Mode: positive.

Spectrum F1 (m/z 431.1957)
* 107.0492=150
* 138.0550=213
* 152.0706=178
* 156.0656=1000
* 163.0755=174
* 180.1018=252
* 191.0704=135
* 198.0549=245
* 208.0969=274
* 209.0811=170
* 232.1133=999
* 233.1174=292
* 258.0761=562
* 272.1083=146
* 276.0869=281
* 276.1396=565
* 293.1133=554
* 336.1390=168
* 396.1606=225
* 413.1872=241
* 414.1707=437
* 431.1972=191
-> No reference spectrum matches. Ranked ion formulas (unconfirmed): C26H27N2O4+ (89% of fragment height); C18H31N4O6S+ (95% of fragment height). If right, neutral C26H26N2O4, [M+H]+. If C26H27N2O4+: peaks explained: 414.1707 C26H24NO4+, 413.1872 C26H25N2O3+, 396.1606 C26H22NO3+, 336.1390 C24H18NO+, 276.1396 C19H18NO+, 272.1083 C19H14NO+, 258.0761 C14H12NO4+, 232.1133 C17H14N+, 209.0811 C11H13O4+, 208.0969 C11H14NO3+, 198.0549 C12H8NO2+, 191.0704 C11H11O3+, 180.1018 C10H14NO2+, 163.0755 C10H11O2+, 156.0656 C7H10NO3+, 152.0706 C8H10NO2+, 138.0550 C7H8NO2+, 107.0492 C7H7O+. Precursor loses NH3 to 414.1707. Retention time: 330 s.

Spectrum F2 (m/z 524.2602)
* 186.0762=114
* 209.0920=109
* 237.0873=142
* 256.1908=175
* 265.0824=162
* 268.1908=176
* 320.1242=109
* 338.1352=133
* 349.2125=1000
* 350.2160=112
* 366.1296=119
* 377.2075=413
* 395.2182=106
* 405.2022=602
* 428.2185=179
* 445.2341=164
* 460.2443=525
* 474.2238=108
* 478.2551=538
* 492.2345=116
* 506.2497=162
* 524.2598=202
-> C25H38N3O9+; most likely C25H37N3O9 as [M+H]+. No structure assigned. Confidence 0.79. Retention time: 331 s.
Annotated peaks: 186.0762 C8H12NO4+; 209.0920 C10H13N2O3+; 237.0873 C11H13N2O4+; 256.1908 C14H26NO3+; 265.0824 C12H13N2O5+; 268.1908 C15H26NO3+; 320.1242 C15H18N3O5+; 338.1352 C15H20N3O6+; 349.2125 C19H29N2O4+; 366.1296 C16H20N3O7+; 377.2075 C20H29N2O5+; 395.2182 C20H31N2O6+; 405.2022 C21H29N2O6+; 428.2185 C23H30N3O5+ loss of C2H8O4; 445.2341 C24H33N2O6+ loss of CH5NO3; 460.2443 C24H34N3O6+ loss of CH2O2 + H2O; 474.2238 C24H32N3O7+ loss of CH6O2; 478.2551 C24H36N3O7+ loss of CH2O2; 492.2345 C24H34N3O8+ loss of CH4O; 506.2497 C25H36N3O8+ loss of H2O; 524.2598 C25H38N3O9+ (precursor)

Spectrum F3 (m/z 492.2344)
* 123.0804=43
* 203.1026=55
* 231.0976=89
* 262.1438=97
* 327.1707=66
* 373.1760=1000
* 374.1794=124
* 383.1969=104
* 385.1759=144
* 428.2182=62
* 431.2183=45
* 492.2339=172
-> C24H34N3O8+; most likely C24H33N3O8 as [M+H]+. No structure assigned. Likely class: Carboxylic acids and derivatives. Confidence 0.88. Retention time: 344 s.
Annotated peaks: 123.0804 C8H11O+; 203.1026 C8H15N2O4+; 231.0976 C9H15N2O5+; 262.1438 C15H20NO3+; 327.1707 C19H23N2O3+; 373.1760 C20H25N2O5+; 383.1969 C22H27N2O4+; 385.1759 C21H25N2O5+; 428.2182 C23H30N3O5+ loss of CH2O2 + H2O; 431.2183 C23H31N2O6+ loss of CH3NO2; 492.2339 C24H34N3O8+ (precursor)

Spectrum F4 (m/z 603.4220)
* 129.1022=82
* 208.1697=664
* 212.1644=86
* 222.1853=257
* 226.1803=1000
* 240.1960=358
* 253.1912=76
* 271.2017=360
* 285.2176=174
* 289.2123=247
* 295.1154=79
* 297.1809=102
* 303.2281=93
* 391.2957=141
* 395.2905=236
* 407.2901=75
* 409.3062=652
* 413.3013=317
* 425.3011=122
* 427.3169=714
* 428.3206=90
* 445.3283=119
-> Tentative composition C32H55N6O5+. Confidence 0.52. Retention time: 346 s.
Annotated peaks: 129.1022 C6H13N2O+; 208.1697 C13H22NO+; 212.1644 C12H22NO2+; 222.1853 C14H24NO+; 226.1803 C13H24NO2+; 240.1960 C14H26NO2+; 253.1912 C14H25N2O2+; 271.2017 C14H27N2O3+; 285.2176 C15H29N2O3+; 295.1154 C11H15N6O4+; 391.2957 C23H39N2O3+; 407.2901 C23H39N2O4+; 445.3283 C24H41N6O2+

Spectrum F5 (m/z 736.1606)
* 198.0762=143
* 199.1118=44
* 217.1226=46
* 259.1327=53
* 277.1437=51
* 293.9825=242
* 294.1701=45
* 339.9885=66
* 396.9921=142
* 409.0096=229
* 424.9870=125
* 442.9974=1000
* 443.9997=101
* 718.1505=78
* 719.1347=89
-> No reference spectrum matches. Ranked ion formulas (unconfirmed): C34H30N3O16+ (100% of fragment height). Retention time: 361 s.

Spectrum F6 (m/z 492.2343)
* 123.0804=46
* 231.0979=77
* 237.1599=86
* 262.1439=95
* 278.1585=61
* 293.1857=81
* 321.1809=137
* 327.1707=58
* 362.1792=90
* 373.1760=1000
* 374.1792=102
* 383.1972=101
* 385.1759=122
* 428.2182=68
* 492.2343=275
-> C24H34N3O8+; most likely C24H33N3O8 as [M+H]+. No structure assigned. Likely class: Carboxylic acids and derivatives. Confidence 0.86. Retention time: 365 s.
Annotated peaks: 123.0804 C8H11O+; 231.0979 C9H15N2O5+; 237.1599 C13H21N2O2+; 262.1439 C15H20NO3+; 278.1585 C12H24NO6+; 293.1857 C16H25N2O3+; 321.1809 C17H25N2O4+; 327.1707 C19H23N2O3+; 362.1792 C16H28NO8+; 373.1760 C20H25N2O5+; 383.1972 C22H27N2O4+; 385.1759 C21H25N2O5+; 428.2182 C23H30N3O5+ loss of CH2O2 + H2O; 492.2343 C24H34N3O8+ (precursor)

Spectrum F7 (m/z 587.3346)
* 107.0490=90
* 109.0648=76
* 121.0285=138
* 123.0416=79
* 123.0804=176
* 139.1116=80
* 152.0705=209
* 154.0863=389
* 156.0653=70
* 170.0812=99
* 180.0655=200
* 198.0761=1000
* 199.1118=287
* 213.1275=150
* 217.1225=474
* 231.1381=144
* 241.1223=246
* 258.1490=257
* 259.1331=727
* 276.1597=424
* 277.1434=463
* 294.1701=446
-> Tentative composition C32H47N2O8+. Confidence 0.82. Retention time: 367 s.
Annotated peaks: 107.0490 C7H7O+; 109.0648 C7H9O+; 121.0285 C7H5O2+; 123.0804 C8H11O+; 139.1116 C9H15O+; 152.0705 C8H10NO2+; 154.0863 C8H12NO2+; 156.0653 C7H10NO3+; 170.0812 C8H12NO3+; 180.0655 C9H10NO3+; 198.0761 C9H12NO4+; 199.1118 C14H15O+; 213.1275 C15H17O+; 217.1225 C14H17O2+; 231.1381 C15H19O2+; 241.1223 C16H17O2+; 258.1490 C16H20NO2+; 259.1331 C16H19O3+; 276.1597 C16H22NO3+; 277.1434 C16H21O4+; 294.1701 C16H24NO4+

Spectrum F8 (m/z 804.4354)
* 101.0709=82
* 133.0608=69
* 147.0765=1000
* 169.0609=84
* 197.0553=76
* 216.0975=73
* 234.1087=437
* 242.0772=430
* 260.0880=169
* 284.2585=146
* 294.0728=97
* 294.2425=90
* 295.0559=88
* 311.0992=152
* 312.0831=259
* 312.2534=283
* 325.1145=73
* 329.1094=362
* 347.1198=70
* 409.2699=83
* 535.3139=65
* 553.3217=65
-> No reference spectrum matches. Formula: undetermined. Small ions: 169.0609 C7H9N2O3+, 147.0765 C5H11N2O3+, 101.0709 C4H9N2O+. Retention time: 369 s.

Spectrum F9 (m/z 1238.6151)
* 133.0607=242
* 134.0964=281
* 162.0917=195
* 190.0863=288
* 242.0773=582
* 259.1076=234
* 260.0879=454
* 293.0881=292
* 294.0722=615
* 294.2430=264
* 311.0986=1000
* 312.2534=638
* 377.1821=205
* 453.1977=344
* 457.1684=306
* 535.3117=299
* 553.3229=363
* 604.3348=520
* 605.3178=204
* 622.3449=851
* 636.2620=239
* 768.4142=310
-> Tentative composition C58H96NO27+. Confidence 0.55. Retention time: 372 s.
Annotated peaks: 162.0917 C10H12NO+; 190.0863 C11H12NO2+; 242.0773 C11H14O6+•; 260.0879 C11H16O7+•; 293.0881 C11H17O9+; 294.0722 C14H14O7+•; 294.2430 C18H32NO2+; 311.0986 C11H19O10+; 312.2534 C18H34NO3+; 377.1821 C17H29O9+; 453.1977 C19H33O12+; 457.1684 C21H29O11+; 768.4142 C39H62NO14+

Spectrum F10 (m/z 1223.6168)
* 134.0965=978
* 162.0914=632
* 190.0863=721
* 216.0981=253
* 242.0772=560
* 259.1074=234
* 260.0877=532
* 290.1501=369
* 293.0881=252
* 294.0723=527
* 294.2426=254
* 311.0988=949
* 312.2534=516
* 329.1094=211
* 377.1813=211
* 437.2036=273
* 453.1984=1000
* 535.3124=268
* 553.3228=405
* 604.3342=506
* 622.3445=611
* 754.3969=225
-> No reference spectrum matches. Formula: undetermined. Small ions: 134.0965 C9H12N+. Retention time: 373 s.

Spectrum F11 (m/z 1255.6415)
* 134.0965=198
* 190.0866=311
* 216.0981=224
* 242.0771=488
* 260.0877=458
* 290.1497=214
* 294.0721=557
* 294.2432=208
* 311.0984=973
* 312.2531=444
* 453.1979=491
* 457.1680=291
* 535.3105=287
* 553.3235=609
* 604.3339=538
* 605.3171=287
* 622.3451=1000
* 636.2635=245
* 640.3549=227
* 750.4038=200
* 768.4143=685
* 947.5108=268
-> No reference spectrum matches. Formula: undetermined. Small ions: 134.0965 C9H12N+. Retention time: 373 s.

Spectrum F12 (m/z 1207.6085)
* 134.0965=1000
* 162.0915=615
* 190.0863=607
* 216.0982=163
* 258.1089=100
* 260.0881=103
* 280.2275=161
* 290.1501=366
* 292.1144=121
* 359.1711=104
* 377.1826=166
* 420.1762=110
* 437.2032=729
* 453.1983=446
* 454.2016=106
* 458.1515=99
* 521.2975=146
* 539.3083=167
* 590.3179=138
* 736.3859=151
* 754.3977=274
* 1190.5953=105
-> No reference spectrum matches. Formula: undetermined. Small ions: 134.0965 C9H12N+. Retention time: 374 s.

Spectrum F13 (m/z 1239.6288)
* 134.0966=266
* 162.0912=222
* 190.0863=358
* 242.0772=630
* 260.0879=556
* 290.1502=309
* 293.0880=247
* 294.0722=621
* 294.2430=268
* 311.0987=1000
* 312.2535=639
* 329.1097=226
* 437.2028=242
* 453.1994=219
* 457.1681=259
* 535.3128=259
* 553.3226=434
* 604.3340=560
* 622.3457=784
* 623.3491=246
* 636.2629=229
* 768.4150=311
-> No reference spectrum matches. Formula: undetermined. Small ions: 134.0966 C9H12N+. Retention time: 375 s.

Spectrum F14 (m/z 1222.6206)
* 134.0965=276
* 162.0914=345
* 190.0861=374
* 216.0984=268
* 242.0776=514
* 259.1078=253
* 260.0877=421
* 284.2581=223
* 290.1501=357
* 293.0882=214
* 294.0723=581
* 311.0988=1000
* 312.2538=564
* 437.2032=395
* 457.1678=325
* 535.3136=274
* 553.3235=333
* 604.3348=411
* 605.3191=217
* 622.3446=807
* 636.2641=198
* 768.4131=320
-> Tentative composition C58H96NO26+. Confidence 0.56. Retention time: 377 s.
Annotated peaks: 162.0914 C10H12NO+; 190.0861 C11H12NO2+; 242.0776 C11H14O6+•; 260.0877 C11H16O7+•; 284.2581 C17H34NO2+; 290.1501 C17H22O4+•; 293.0882 C11H17O9+; 294.0723 C14H14O7+•; 311.0988 C11H19O10+; 312.2538 C18H34NO3+; 437.2032 C19H33O11+; 457.1678 C31H23NO3+•

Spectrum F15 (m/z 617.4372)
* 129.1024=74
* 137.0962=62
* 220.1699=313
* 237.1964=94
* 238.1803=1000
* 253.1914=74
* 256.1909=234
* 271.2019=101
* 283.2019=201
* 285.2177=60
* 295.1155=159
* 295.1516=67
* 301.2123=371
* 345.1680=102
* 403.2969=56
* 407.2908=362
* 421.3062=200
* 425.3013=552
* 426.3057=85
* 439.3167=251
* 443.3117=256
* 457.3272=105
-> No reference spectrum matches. Ranked ion formulas (unconfirmed): C33H57N6O5+ (100% of fragment height). Small ions: 137.0962 C9H13O+, 129.1024 C6H13N2O+. Retention time: 377 s.

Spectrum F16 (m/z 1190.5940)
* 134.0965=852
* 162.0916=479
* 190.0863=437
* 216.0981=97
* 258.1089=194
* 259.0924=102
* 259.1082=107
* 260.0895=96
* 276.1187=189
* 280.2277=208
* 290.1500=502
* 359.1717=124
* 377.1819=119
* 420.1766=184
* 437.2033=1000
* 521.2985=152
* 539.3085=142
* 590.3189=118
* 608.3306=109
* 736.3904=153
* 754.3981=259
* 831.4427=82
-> Tentative composition C57H92NO25+. Confidence 0.53. Retention time: 378 s.
Annotated peaks: 162.0916 C10H12NO+; 190.0863 C11H12NO2+; 258.1089 C12H18O6+•; 280.2277 C17H30NO2+; 290.1500 C17H22O4+•; 359.1717 C17H27O8+; 377.1819 C17H29O9+; 420.1766 C32H22N+; 437.2033 C19H33O11+; 736.3904 C38H58NO13+; 831.4427 C34H71O22+

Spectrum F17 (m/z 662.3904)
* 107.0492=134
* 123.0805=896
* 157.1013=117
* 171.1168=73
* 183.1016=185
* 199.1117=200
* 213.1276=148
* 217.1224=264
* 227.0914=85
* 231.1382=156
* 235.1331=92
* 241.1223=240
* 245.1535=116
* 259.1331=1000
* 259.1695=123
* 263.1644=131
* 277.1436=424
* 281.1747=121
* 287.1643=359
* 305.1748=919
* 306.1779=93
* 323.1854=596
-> Tentative composition C36H56NO10+. Confidence 0.54. Retention time: 378 s.
Annotated peaks: 107.0492 C7H7O+; 123.0805 C8H11O+; 157.1013 C12H13+; 171.1168 C13H15+; 183.1016 C10H15O3+; 199.1117 C14H15O+; 213.1276 C15H17O+; 217.1224 C14H17O2+; 227.0914 C11H15O5+; 231.1382 C15H19O2+; 235.1331 C14H19O3+; 241.1223 C16H17O2+; 245.1535 C16H21O2+; 259.1331 C16H19O3+; 259.1695 C17H23O2+; 263.1644 C16H23O3+; 277.1436 C16H21O4+; 281.1747 C16H25O4+; 287.1643 C18H23O3+; 305.1748 C18H25O4+; 323.1854 C18H27O5+

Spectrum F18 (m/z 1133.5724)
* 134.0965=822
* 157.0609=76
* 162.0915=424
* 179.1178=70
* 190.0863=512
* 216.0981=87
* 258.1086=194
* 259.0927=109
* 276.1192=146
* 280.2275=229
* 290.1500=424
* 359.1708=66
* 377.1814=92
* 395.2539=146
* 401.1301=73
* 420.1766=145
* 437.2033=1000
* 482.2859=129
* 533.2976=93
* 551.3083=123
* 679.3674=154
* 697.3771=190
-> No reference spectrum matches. Formula: undetermined. Small ions: 157.0609 C6H9N2O3+, 134.0965 C9H12N+. Retention time: 379 s.

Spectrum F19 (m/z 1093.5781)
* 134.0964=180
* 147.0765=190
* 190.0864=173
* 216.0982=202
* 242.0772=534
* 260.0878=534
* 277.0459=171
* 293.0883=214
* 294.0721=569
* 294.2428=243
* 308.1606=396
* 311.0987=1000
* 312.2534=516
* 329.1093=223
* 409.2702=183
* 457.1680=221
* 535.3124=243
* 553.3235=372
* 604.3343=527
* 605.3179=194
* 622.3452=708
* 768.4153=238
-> Tentative composition C59H85N2O17+. This ion alone may not settle the call. Confidence 0.55. Retention time: 379 s.
Annotated peaks: 134.0964 C9H12N+; 147.0765 C5H11N2O3+; 190.0864 C11H12NO2+; 242.0772 C11H14O6+•; 260.0878 C11H16O7+•; 277.0459 C12H9N2O6+; 293.0883 C11H17O9+; 294.0721 C14H14O7+•; 294.2428 C18H32NO2+; 308.1606 C17H24O5+•; 311.0987 C11H19O10+; 312.2534 C18H34NO3+; 329.1093 C11H21O11+; 409.2702 C22H37N2O5+; 604.3343 C29H50NO12+; 605.3179 C29H49O13+; 622.3452 C29H52NO13+; 768.4153 C39H62NO14+

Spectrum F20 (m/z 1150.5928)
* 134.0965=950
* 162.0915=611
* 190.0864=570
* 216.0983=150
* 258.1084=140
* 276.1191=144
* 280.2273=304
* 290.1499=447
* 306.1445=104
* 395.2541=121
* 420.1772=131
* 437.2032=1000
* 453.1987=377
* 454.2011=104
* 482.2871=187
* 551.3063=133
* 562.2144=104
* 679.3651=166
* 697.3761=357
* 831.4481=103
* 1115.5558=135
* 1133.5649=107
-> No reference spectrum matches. Formula: undetermined. Precursor loses NH3 to 1133.5649, H2O + NH3 to 1115.5558. Small ions: 134.0965 C9H12N+. Retention time: 379 s.

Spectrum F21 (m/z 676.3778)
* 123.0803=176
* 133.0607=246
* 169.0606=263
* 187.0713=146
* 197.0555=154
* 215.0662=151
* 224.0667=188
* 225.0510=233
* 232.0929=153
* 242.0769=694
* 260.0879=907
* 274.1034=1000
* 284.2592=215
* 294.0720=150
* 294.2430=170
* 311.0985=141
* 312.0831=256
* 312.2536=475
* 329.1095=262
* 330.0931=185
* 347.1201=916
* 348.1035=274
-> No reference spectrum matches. Formula: undetermined. Small ions: 169.0606 C7H9N2O3+. Retention time: 379 s.

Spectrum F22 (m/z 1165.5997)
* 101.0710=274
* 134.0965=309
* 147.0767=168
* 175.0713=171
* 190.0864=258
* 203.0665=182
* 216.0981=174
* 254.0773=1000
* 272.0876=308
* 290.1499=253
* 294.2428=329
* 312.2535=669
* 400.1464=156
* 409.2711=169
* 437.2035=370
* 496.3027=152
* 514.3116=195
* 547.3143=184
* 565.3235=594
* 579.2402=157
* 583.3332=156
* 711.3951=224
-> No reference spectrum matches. Formula: undetermined. Small ions: 134.0965 C9H12N+, 101.0710 C4H9N2O+. Retention time: 380 s.

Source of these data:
Species: Streptomyces sp.
Instrument: Q Exactive
Time: 14 days
Medium: ISP-2 agar
Material: culture extract
Method: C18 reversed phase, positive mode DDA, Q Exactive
Extract: methanol
Dataset: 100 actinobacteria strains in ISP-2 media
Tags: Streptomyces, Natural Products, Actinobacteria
